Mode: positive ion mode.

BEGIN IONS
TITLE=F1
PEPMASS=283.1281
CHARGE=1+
74.060 100 C3H8NO+
182.081 39 C9H12NO3+
136.076 31 C8H10NO+
283.127 16 C13H19N2O5+ precursor
165.054 16 C9H9O3+
152.057 11
237.123 10 C12H17N2O3+ (loss of CH2O2)
194.079 9
58.065 8 C3H8N+
56.050 6 C3H6N+
END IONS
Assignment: Likely Thr-Tyr, CC(O)C(N)C(=O)NC(Cc1ccc(O)cc1)C(=O)O or a close isomer (C13H18N2O5, [M+H]+). Class: Carboxylic acids and derivatives. Estimated probability 0.75. It comes off at 27 s.
Structure candidates for C13H18N2O5 [M+H]+, most likely first: Thr-Tyr, CC(O)C(N)C(=O)NC(Cc1ccc(O)cc1)C(=O)O: 0.75 | none of these: 0.25

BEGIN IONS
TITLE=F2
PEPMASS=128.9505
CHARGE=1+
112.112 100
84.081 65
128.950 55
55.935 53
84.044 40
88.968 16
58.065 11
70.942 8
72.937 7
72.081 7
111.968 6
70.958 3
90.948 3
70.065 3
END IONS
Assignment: No formula scored well. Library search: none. It comes off at 27 s.

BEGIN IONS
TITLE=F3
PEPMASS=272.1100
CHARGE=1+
272.110 100 C10H19NNaO6+ precursor
70.065 11 C4H8N+
84.081 10 C5H10N+
END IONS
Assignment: Best ion formula, uncertain: C10H19NNaO6+. Another ion of the same compound would help confirm this. Estimated probability 0.89. It comes off at 28 s.

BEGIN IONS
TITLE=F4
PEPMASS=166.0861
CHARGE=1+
120.081 100 C8H10N+ phenylalanine immonium
84.960 20
142.967 18
121.084 6
166.086 4 C9H12NO2+ precursor
103.054 4
102.970 4
END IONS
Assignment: Likely Phenylalanine, NC(Cc1ccccc1)C(=O)O (C9H11NO2, [M+H]+). Class: Carboxylic acids and derivatives. Estimated probability 0.89. It comes off at 28 s.
Structure candidates for C9H11NO2 [M+H]+, most likely first: Phenylalanine, NC(Cc1ccccc1)C(=O)O: 0.89 | none of these: 0.11

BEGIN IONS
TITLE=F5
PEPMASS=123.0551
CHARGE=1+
123.055 100 C6H7N2O+ precursor
95.049 15
80.049 13 C5H6N+ (loss of HNCO)
106.028 10 C6H4NO+ (loss of NH3)
96.044 8 C5H6NO+ (loss of HCN)
107.073 6
97.007 5
100.024 2
105.061 2
82.013 1
118.034 1
94.073 1
107.979 1
72.038 1
END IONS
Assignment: Likely Nicotinamide, NC(=O)c1cccnc1 (C6H6N2O, [M+H]+). Class: Pyridines and derivatives. Estimated probability 0.89. It comes off at 29 s.
Structure candidates for C6H6N2O [M+H]+, most likely first: Nicotinamide, NC(=O)c1cccnc1: 0.89 | none of these: 0.11

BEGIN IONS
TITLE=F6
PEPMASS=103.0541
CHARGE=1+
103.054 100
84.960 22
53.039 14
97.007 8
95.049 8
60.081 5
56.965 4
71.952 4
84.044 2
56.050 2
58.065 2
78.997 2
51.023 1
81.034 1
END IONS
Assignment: The ion is C8H7+. A better scan would help confirm this. It comes off at 30 s.

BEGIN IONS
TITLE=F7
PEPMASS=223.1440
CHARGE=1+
223.144 100 C12H19N2O2+ precursor
123.091 85 C7H11N2+
101.060 67 C5H9O2+
55.055 47 C4H7+
83.049 22 C5H7O+
67.977 6
165.103 6
END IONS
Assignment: Best ion formula, uncertain: C12H19N2O2+. Estimated probability 0.84. It comes off at 31 s.

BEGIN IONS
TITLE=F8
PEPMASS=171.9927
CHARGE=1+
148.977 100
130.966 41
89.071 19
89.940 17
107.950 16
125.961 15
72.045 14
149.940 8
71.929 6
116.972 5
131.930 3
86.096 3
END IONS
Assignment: Reads as inorganic or metal-containing ion. Estimated probability 0.80. It comes off at 34 s.

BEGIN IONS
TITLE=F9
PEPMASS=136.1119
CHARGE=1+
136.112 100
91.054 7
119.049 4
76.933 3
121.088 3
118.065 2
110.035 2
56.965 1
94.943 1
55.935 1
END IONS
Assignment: The ion is C9H14N+. It comes off at 36 s.

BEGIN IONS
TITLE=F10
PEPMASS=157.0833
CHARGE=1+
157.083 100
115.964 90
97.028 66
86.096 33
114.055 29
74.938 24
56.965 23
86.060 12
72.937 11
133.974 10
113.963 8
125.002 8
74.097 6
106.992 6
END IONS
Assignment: By mass alone: 114.055 C5H8NO2+, 97.028 C5H5O2+, 86.060 C4H8NO+. No formula scored well. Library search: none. It comes off at 37 s.

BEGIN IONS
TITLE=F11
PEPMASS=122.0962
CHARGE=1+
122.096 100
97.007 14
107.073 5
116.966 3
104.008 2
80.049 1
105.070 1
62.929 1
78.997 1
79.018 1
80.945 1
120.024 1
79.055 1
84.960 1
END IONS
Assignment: Best ion formula, uncertain: C8H12N+. It comes off at 38 s.

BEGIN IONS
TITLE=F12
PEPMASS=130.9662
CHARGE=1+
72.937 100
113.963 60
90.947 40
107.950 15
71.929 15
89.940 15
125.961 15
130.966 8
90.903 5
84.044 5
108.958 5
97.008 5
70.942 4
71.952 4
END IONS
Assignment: Reads as inorganic or metal-containing ion. Estimated probability 0.80. It comes off at 41 s.

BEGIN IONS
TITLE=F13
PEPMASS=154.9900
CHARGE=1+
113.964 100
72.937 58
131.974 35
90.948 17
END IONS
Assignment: Reads as inorganic or metal-containing ion. Estimated probability 0.80. It comes off at 46 s.

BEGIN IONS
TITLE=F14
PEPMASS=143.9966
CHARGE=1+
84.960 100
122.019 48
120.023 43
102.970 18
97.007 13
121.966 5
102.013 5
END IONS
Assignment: Reads as inorganic or metal-containing ion. A better scan would help confirm this. Estimated probability 0.78. It comes off at 51 s.

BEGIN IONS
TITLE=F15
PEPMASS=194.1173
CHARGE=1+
194.117 100 C11H16NO2+ precursor
135.044 63 C8H7O2+ (loss of C3H9N)
58.066 18 C3H8N+
136.047 3
107.049 2
END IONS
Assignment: [M]+ of C11H16NO2; best candidate, uncertain: (4-carboxyphenyl)methyl-trimethylazanium, C[N+](C)(C)Cc1ccc(C(=O)O)cc1. Estimated probability 0.58. It comes off at 55 s.
Structure candidates for C11H16NO2 [M]+, most likely first: (4-carboxyphenyl)methyl-trimethylazanium, C[N+](C)(C)Cc1ccc(C(=O)O)cc1: 0.58 | (3-carboxyphenyl)methyl-trimethylazanium, C[N+](C)(C)Cc1cccc(C(=O)O)c1: 0.06 | none of these: 0.36

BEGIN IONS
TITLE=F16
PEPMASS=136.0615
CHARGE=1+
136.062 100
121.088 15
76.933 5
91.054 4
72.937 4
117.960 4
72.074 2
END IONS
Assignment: Best ion formula, uncertain: C5H6N5+. It comes off at 57 s.

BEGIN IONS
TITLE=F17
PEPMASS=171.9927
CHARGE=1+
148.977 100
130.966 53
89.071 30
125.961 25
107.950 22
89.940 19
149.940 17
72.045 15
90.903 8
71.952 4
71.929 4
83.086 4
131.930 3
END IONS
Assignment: Reads as inorganic or metal-containing ion. Estimated probability 0.80. It comes off at 60 s.

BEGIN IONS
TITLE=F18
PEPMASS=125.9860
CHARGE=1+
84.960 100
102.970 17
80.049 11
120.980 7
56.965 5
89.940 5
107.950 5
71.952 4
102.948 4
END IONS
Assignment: Likely calcium adduct ion: CaC3H4NO2+. Estimated probability 0.65. It comes off at 62 s.

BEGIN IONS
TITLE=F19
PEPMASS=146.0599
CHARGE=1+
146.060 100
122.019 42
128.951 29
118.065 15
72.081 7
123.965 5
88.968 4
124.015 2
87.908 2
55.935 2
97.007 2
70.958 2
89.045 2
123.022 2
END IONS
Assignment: The ion is C9H8NO+. A better scan would help confirm this. It comes off at 64 s.

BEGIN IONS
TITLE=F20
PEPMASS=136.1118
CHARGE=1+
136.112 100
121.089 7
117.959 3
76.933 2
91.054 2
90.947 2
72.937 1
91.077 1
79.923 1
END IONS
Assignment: The ion is C9H14N+. It comes off at 67 s.

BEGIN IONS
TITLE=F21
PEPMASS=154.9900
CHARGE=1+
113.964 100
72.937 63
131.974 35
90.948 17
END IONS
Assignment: Reads as inorganic or metal-containing ion. Estimated probability 0.80. It comes off at 67 s.

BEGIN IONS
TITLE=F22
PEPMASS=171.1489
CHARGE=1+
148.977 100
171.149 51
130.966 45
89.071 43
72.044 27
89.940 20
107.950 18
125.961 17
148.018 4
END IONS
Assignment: Best ion formula, uncertain: C9H19N2O+. Some main peaks are unassigned, so the spectrum may be mixed. It comes off at 68 s.

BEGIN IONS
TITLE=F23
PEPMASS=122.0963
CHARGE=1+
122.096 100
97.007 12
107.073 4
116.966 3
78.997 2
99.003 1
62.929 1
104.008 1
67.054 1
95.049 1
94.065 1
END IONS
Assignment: Ion C8H12N+, likely [M+H]+ of C8H11N; structure open. It comes off at 75 s.

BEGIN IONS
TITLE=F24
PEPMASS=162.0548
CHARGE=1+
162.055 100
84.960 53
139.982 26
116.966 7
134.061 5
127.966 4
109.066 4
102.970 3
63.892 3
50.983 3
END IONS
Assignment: The ion is C9H8NO2+. A better scan would help confirm this. It comes off at 87 s.

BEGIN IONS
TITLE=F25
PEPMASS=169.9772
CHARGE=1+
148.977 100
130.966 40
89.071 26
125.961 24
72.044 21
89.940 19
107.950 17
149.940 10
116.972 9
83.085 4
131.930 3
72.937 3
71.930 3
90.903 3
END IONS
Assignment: Reads as inorganic or metal-containing ion. Estimated probability 0.80. It comes off at 95 s.

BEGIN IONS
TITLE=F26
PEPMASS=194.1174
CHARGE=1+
194.117 100 C11H16NO2+ precursor
135.044 66 C8H7O2+ (loss of C3H9N)
58.066 17 C3H8N+
107.049 2
END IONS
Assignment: [M]+ of C11H16NO2; best candidate, uncertain: (4-carboxyphenyl)methyl-trimethylazanium, C[N+](C)(C)Cc1ccc(C(=O)O)cc1. Estimated probability 0.58. It comes off at 96 s.
Structure candidates for C11H16NO2 [M]+, most likely first: (4-carboxyphenyl)methyl-trimethylazanium, C[N+](C)(C)Cc1ccc(C(=O)O)cc1: 0.58 | (3-carboxyphenyl)methyl-trimethylazanium, C[N+](C)(C)Cc1cccc(C(=O)O)c1: 0.06 | none of these: 0.36

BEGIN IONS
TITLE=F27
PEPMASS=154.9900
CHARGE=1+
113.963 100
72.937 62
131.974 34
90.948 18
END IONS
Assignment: Reads as inorganic or metal-containing ion. Estimated probability 0.80. It comes off at 99 s.

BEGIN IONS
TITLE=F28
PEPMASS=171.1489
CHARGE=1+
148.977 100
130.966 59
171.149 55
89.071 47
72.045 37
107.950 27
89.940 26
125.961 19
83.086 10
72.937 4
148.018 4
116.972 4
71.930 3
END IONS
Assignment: Best ion formula, uncertain: C9H19N2O+. Some main peaks are unassigned, so the spectrum may be mixed. It comes off at 100 s.

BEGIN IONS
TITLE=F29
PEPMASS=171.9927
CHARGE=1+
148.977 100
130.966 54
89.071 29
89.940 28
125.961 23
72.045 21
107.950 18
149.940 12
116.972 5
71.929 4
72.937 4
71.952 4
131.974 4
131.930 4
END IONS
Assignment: Reads as inorganic or metal-containing ion. Estimated probability 0.80. It comes off at 105 s.

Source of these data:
Species: Rattus norvegicus
Instrument: Q Exactive
This injection: method: C18 reverse phase, positive mode, Q Exactive; setting: site NY; material: cecum; extract: 50% MeOH
Data set: CMI - SEED - Cecum Metabolomics
Repository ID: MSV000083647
